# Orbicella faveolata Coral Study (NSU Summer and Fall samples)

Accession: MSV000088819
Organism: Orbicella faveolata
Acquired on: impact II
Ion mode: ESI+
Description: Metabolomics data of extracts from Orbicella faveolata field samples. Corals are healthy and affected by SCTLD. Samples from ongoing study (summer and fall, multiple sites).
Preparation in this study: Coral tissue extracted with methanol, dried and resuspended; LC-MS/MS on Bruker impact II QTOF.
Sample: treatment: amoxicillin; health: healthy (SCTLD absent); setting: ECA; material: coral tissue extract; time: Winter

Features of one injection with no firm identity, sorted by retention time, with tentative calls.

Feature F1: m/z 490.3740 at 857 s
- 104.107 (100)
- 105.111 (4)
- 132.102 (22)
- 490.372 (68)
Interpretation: Likely LDGCC 16:0, CCCCCCCCCCCCCCCC(=O)OCC(O)COC(OCC[N+](C)(C)C)C(=O)[O-] or a close isomer (C26H51NO7, [M+H]+).
Possible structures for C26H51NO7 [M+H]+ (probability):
  0.84 LDGCC 16:0, CCCCCCCCCCCCCCCC(=O)OCC(O)COC(OCC[N+](C)(C)C)C(=O)[O-]
  0.16 something else
Annotated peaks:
  104.107: C5H14NO+
  132.102: C6H14NO2+
  490.372: precursor

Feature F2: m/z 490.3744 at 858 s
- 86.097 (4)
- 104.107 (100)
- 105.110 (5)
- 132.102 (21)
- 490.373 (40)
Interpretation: Likely LDGCC 16:0, CCCCCCCCCCCCCCCC(=O)OCC(O)COC(OCC[N+](C)(C)C)C(=O)[O-] or a close isomer (C26H51NO7, [M+H]+).
Possible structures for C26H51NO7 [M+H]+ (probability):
  0.84 LDGCC 16:0, CCCCCCCCCCCCCCCC(=O)OCC(O)COC(OCC[N+](C)(C)C)C(=O)[O-]
  0.16 something else
Annotated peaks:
  86.097: C5H12N+
  104.107: C5H14NO+
  132.102: C6H14NO2+
  490.373: precursor

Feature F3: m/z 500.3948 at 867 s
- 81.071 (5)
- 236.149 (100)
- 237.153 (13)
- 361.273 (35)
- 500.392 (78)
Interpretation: Ion C28H54NO6+, likely [M+H]+ of C28H53NO6; structure open. Class: Glycerolipids.
Annotated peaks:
  81.071: C6H9+
  236.149: C10H22NO5+
  500.392: precursor

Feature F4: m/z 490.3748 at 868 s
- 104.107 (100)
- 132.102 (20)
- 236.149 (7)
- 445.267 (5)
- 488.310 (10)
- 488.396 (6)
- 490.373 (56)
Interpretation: Likely LDGCC 16:0, CCCCCCCCCCCCCCCC(=O)OCC(O)COC(OCC[N+](C)(C)C)C(=O)[O-] or a close isomer (C26H51NO7, [M+H]+).
Possible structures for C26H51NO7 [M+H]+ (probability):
  0.81 LDGCC 16:0, CCCCCCCCCCCCCCCC(=O)OCC(O)COC(OCC[N+](C)(C)C)C(=O)[O-]
  0.19 something else
Annotated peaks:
  104.107: C5H14NO+
  132.102: C6H14NO2+
  236.149: C10H22NO5+
  490.373: precursor

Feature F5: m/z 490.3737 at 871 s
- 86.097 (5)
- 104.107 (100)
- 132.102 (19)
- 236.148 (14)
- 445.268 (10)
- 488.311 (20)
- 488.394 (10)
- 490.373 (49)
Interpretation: Likely LDGCC 16:0, CCCCCCCCCCCCCCCC(=O)OCC(O)COC(OCC[N+](C)(C)C)C(=O)[O-] or a close isomer (C26H51NO7, [M+H]+).
Possible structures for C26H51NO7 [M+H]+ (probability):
  0.81 LDGCC 16:0, CCCCCCCCCCCCCCCC(=O)OCC(O)COC(OCC[N+](C)(C)C)C(=O)[O-]
  0.19 something else
Annotated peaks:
  86.097: C5H12N+
  104.107: C5H14NO+
  132.102: C6H14NO2+
  236.148: C10H22NO5+
  490.373: precursor

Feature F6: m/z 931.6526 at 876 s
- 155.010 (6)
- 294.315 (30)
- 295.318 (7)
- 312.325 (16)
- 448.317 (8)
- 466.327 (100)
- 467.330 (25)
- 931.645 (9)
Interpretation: Best ion formula, uncertain: C46H97N2O12P2+.

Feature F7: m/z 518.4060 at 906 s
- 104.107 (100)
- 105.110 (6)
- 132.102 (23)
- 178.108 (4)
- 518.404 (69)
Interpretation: [M+H]+ of C28H55NO7; a weak lead is LDGCC 18:0, CCCCCCCCCCCCCCCCCC(=O)OCC(O)COC(OCC[N+](C)(C)C)C(=O)[O-] or something close to it.
Possible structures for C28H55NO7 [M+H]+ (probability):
  0.63 LDGCC 18:0, CCCCCCCCCCCCCCCCCC(=O)OCC(O)COC(OCC[N+](C)(C)C)C(=O)[O-]
  0.37 something else
Annotated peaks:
  104.107: C5H14NO+
  132.102: C6H14NO2+
  178.108: C7H16NO4+
  518.404: precursor

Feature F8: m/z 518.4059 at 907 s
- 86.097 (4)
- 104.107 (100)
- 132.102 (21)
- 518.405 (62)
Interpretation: [M+H]+ of C28H55NO7; a weak lead is LDGCC 18:0, CCCCCCCCCCCCCCCCCC(=O)OCC(O)COC(OCC[N+](C)(C)C)C(=O)[O-] or something close to it.
Possible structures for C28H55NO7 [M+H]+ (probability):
  0.61 LDGCC 18:0, CCCCCCCCCCCCCCCCCC(=O)OCC(O)COC(OCC[N+](C)(C)C)C(=O)[O-]
  0.39 something else
Annotated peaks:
  86.097: C5H12N+
  104.107: C5H14NO+
  132.102: C6H14NO2+
  518.405: precursor
